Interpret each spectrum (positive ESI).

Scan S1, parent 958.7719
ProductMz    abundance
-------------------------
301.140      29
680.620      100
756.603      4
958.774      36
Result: Best ion formula, uncertain: C56H105NNaO9+. Another ion of the same compound would help confirm this. Eluted at 9.2 min.

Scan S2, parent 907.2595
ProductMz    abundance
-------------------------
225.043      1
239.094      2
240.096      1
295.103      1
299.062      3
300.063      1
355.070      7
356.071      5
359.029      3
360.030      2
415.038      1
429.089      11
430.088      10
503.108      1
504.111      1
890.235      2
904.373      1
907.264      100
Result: Likely siloxane background ion. Eluted at 9.3 min.

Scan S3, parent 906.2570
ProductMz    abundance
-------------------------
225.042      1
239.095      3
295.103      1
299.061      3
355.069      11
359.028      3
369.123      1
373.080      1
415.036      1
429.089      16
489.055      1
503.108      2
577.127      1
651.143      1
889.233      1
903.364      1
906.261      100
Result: Likely siloxane background ion. Eluted at 9.4 min.

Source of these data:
Species: Mus musculus
This injection: method: QTOF positive mode; material: lipid standards; run type: standard
Data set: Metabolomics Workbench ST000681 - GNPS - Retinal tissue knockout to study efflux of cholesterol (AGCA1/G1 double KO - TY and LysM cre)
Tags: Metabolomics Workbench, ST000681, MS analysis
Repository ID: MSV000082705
